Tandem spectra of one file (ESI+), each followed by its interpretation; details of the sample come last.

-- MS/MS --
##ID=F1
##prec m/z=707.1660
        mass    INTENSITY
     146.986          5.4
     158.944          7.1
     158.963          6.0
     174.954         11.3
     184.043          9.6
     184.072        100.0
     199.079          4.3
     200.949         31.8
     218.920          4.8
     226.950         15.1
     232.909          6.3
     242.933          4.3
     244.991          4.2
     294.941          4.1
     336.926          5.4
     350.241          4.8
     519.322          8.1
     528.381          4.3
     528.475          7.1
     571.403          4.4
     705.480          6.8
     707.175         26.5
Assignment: Reads as siloxane background ion. This scan alone may not settle the call. Retention time: 8.6 min.

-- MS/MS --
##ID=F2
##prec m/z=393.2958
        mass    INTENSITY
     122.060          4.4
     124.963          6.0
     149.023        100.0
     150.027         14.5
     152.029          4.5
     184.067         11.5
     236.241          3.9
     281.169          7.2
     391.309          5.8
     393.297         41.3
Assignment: Tentative composition C22H42NaO4+. This scan alone may not settle the call. Retention time: 8.2 min.

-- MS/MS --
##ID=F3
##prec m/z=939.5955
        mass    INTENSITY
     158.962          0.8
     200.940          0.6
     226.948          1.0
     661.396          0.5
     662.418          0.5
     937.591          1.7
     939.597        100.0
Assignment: Tentative composition C51H88O13P+. This scan alone may not settle the call. Retention time: 8.6 min.

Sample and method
Source given for the study: animalia
Instrument: maXis
Preparation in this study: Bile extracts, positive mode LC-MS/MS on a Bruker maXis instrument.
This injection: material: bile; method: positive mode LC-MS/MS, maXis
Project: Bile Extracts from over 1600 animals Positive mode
